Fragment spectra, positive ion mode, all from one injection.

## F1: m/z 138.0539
large [over 20%] at m/z 50.0159; 51.0226 [C4H3+]; 52.0184 [C3H2N+]; 55.9342; 67.0399; 73.0044; 74.0144; 76.0241.
small [up to 20%] at m/z 51.9399; 53.0384 [C4H5+]; 54.0375; 61.0075; 63.0225 [C5H3+]; 75.0200.
ID: Best ion formula, uncertain: C7H8NO2+. tR 0.9 min.

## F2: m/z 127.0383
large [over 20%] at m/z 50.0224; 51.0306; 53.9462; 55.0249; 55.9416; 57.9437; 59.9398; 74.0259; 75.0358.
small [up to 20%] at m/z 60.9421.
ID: Best ion formula, uncertain: C6H7O3+. A better scan would help confirm this. Much of the strong signal is not assigned to this ion. tR 0.9 min.

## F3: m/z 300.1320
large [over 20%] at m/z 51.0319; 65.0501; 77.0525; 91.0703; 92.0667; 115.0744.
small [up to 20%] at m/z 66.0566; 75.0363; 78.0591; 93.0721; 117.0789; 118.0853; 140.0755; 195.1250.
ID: Best ion formula, uncertain: C16H18N3O3+. A better scan would help confirm this. Much of the strong signal is not assigned to this ion. tR 0.9 min.

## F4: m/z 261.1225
large [over 20%] at m/z 65.0370 [C5H5+]; 70.0647 [C4H8N+]; 77.0378 [C6H5+]; 79.0516; 107.0477 [C7H7O+].
small [up to 20%] at m/z 51.0205; 53.0366; 55.0177 [C3H3O+]; 71.0675; 78.0416; 81.0433 [C4H5N2+]; 91.0532 [C7H7+]; 108.0592; 145.0686.
ID: Likely cyclo(tyrosyl-prolyl), O=C1NC(Cc2ccc(O)cc2)C(=O)N2CCCC12 or a close isomer (C14H16N2O3, [M+H]+). tR 0.9 min.
Chance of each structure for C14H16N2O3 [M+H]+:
  cyclo(tyrosyl-prolyl), O=C1NC(Cc2ccc(O)cc2)C(=O)N2CCCC12, p=88%
  something else, p=12%

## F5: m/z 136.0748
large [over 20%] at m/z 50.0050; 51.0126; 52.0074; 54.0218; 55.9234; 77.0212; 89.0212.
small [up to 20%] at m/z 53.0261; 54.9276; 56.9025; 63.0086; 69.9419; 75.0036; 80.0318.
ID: Best ion formula, uncertain: C8H10NO+. A better scan would help confirm this. Much of the strong signal is not assigned to this ion. tR 1.0 min.

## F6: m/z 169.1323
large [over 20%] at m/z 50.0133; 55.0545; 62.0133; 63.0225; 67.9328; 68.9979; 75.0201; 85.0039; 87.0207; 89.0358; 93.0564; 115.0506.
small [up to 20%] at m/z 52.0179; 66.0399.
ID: Best ion formula, uncertain: C9H17N2O+. This ion alone may not settle the call. Much of the strong signal is not assigned to this ion. tR 1.0 min.

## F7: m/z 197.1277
large [over 20%] at m/z 70.0650 [C4H8N+]; 77.0384 [C6H5+].
small [up to 20%] at m/z 53.0369 [C4H5+]; 54.0184; 57.0497; 67.0423; 71.0647; 82.0499; 88.0294; 108.0834; 126.0462; 127.0558; 140.0495; 153.0522.
ID: C10H17N2O2+; most likely C10H16N2O2 as [M+H]+. No structure assigned. tR 1.0 min.

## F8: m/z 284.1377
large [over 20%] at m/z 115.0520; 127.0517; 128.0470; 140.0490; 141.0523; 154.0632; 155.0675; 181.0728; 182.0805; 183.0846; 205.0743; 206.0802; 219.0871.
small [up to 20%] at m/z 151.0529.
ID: Ion formula C16H18N3O2+; adduct and structure open. A better scan would help confirm this. Much of the strong signal is not assigned to this ion. tR 1.0 min.

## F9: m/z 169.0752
large [over 20%] at m/z 63.0221 [C5H3+]; 65.0385 [C5H5+]; 89.0375 [C7H5+]; 113.0365; 115.0546 [C9H7+]; 140.0458.
small [up to 20%] at m/z 51.0235 [C4H3+]; 62.0137; 74.0141; 75.0216; 87.0221; 88.0297; 90.0429; 114.0441.
ID: [M+H]+ of C11H8N2; best candidate, uncertain: Norharman, c1ccc2c(c1)[nH]c1cnccc12. tR 1.0 min.
Chance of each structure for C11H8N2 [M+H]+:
  Norharman, c1ccc2c(c1)[nH]c1cnccc12, p=53%
  C1=Cc2c[nH]c3cccc(c23)C=N1, p=4%
  something else, p=43%

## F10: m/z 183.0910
large [over 20%] at m/z 51.0214 [C4H3+]; 63.0221 [C5H3+]; 65.0379 [C5H5+]; 77.0378 [C6H5+]; 89.0386 [C7H5+]; 113.0408; 115.0527 [C9H7+]; 127.0539 [C10H7+]; 140.0463.
small [up to 20%] at m/z 64.0258; 75.0216; 88.0301; 90.0448; 114.0445.
ID: [M+H]+ of C12H10N2; best candidate, uncertain: Harman, Cc1nccc2c1[nH]c1ccccc12. tR 1.1 min.
Chance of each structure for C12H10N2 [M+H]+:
  Harman, Cc1nccc2c1[nH]c1ccccc12, p=54%
  Marinoquinoline A, Cc1nc2ccccc2c2cc[nH]c12, p=3%
  something else, p=43%

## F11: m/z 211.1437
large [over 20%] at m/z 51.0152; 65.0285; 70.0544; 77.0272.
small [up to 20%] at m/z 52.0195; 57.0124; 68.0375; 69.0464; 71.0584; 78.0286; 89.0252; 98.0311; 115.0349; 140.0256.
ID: Best ion formula, uncertain: C11H19N2O2+. A better scan would help confirm this. Much of the strong signal is not assigned to this ion. tR 1.1 min.

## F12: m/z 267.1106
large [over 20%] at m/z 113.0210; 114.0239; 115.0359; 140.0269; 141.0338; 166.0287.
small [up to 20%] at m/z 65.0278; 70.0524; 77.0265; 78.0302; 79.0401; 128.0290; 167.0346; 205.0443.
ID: Best ion formula, uncertain: C14H16N2NaO2+. This ion alone may not settle the call. tR 1.1 min.

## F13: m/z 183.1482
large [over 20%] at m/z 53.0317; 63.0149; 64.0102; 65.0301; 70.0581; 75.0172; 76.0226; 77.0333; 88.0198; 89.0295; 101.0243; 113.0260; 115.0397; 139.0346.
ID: Best ion formula, uncertain: C10H19N2O+. A better scan would help confirm this. Much of the strong signal is not assigned to this ion. tR 1.2 min.

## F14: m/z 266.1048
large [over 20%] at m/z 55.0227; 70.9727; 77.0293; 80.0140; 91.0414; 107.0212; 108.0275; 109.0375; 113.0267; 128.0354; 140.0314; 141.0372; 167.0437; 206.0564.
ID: Fragments with one fitting formula: 80.0140 C4H2NO+. tR 1.2 min.

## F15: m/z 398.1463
large [over 20%] at m/z 107.0225; 109.0393 [C5H5N2O+]; 134.0302; 182.0272 [C8H8NO2S+].
small [up to 20%] at m/z 65.0315; 66.0384; 67.0462; 77.0270; 135.0254 [C8H7S+]; 149.9808; 165.0030; 169.0504; 184.0232; 220.0738.
ID: C16H24N5O5S+; most likely C16H23N5O5S as [M+H]+. No structure assigned. A better scan would help confirm this. tR 1.2 min.
Chance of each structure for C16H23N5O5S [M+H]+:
  2-Methylthioribosyl-trans-zeatin, CSc1nc(NCC=C(C)CO)c2ncn(C3OC(CO)C(O)C3O)c2n1, p=10%
  C=C(C)CC(O)Nc1nc(SC)nc2c1ncn2C1OC(CO)C(O)C1O, p=3%
  something else, p=87%

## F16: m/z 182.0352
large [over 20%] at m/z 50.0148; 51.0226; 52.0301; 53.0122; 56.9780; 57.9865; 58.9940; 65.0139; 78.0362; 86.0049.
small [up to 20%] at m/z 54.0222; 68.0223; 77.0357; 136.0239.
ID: Fragments with one fitting formula: 53.0122 C2HN2+. tR 1.2 min.

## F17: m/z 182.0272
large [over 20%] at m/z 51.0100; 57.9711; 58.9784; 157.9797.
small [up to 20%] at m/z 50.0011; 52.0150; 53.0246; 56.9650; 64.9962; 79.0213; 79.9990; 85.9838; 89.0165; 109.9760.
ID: Best ion formula, uncertain: C8H8NO2S+. A better scan would help confirm this. Much of the strong signal is not assigned to this ion. tR 1.2 min.

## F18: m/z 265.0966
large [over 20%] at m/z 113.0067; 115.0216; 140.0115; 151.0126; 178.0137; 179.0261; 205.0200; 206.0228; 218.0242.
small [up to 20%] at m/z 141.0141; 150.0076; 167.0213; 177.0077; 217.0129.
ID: Best ion formula, uncertain: C16H13N2O2+. A better scan would help confirm this. Much of the strong signal is not assigned to this ion. tR 1.3 min.

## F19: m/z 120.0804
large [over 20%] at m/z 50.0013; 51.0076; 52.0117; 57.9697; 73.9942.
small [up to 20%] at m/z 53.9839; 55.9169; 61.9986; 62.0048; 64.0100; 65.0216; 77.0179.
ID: Ion formula C8H10N+; adduct and structure open. A better scan would help confirm this. Much of the strong signal is not assigned to this ion. tR 1.3 min.

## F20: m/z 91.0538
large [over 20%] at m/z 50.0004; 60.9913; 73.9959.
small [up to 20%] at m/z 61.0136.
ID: Best ion formula, uncertain: C7H7+. A better scan would help confirm this. Much of the strong signal is not assigned to this ion. tR 1.3 min.

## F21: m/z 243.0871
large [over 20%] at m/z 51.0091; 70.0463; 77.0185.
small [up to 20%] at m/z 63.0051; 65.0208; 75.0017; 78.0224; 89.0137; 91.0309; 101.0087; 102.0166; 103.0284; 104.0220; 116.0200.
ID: Ion formula C12H11N4O2+; adduct and structure open. A better scan would help confirm this. Much of the strong signal is not assigned to this ion. tR 1.3 min.

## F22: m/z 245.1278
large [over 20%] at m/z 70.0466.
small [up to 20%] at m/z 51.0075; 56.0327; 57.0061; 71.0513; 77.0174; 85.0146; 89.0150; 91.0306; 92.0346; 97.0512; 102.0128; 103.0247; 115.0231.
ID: Best ion formula, uncertain: C14H17N2O2+. A better scan would help confirm this. Much of the strong signal is not assigned to this ion. tR 1.3 min.

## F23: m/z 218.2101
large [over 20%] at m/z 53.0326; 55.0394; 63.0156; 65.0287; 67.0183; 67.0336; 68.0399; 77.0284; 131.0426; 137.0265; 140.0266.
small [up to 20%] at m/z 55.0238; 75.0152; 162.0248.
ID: Best ion formula, uncertain: C12H28NO2+. A better scan would help confirm this. Much of the strong signal is not assigned to this ion. tR 1.4 min.

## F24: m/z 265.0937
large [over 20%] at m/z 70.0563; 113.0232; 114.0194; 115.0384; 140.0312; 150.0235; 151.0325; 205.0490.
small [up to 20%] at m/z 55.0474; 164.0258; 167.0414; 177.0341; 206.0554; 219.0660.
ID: Best ion formula, uncertain: C16H13N2O2+. A better scan would help confirm this. Much of the strong signal is not assigned to this ion. tR 1.4 min.

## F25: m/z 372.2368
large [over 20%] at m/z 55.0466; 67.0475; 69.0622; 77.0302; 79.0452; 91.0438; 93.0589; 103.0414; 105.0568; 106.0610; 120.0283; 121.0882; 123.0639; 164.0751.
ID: Unassigned. tR 1.4 min.

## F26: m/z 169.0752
large [over 20%] at m/z 63.0220 [C5H3+]; 65.0374 [C5H5+]; 75.0210; 87.0221; 88.0309; 89.0361; 90.0433; 113.0370 [C9H5+]; 115.0526 [C9H7+].
small [up to 20%] at m/z 61.0074; 74.0129; 99.0220; 114.0499; 140.0447.
ID: Ion formula C11H9N2+; adduct and structure open. tR 1.4 min.

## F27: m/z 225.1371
large [over 20%] at m/z 77.0367 [C6H5+]; 115.0532 [C9H7+]; 127.0540 [C10H7+]; 128.0502 [C9H6N+]; 154.0644 [C11H8N+]; 155.0687; 181.0738 [C12H9N2+].
small [up to 20%] at m/z 101.0392 [C8H5+]; 113.0355; 114.0450; 126.0442; 129.0555; 140.0505 [C10H6N+]; 179.0563.
ID: C15H17N2+; most likely C15H16N2 as [M+H]+. No structure assigned. tR 1.4 min.
Chance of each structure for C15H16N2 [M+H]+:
  1-butyl-9H-pyrido[3,4-b]indole, CCCCc1nccc2c1[nH]c1ccccc12, p=23%
  1-(2-methylpropyl)-9H-pyrido[3,4-b]indole, CC(C)Cc1nccc2c1[nH]c1ccccc12, p=17%
  something else, p=60%

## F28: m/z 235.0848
large [over 20%] at m/z 77.0368 [C6H5+]; 91.0540 [C7H7+]; 151.0533 [C12H7+]; 152.0574; 177.0573; 178.0614; 205.0744 [C14H9N2+]; 206.0768.
small [up to 20%] at m/z 76.0318; 80.0485 [C5H6N+]; 126.0458; 140.0509; 179.0615 [C12H7N2+]; 204.0599.
ID: C15H11N2O+; most likely C15H10N2O as [M+H]+. No structure assigned. A better scan would help confirm this. tR 1.4 min.

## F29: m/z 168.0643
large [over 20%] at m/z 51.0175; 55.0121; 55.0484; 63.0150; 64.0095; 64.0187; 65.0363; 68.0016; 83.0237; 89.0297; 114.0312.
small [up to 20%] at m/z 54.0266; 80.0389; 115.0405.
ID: Best ion formula, uncertain: C8H10NO3+. A better scan would help confirm this. Much of the strong signal is not assigned to this ion. tR 1.5 min.

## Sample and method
Sample origin: Antarctic bacteria
Acquired on: Agilent QTOF
Medium: IMA
Treatment: lipopolysaccharide (LPS)
Dataset: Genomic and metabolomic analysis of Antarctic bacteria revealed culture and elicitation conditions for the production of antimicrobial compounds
Tags: Metabolome, Antarctic, Bacteria
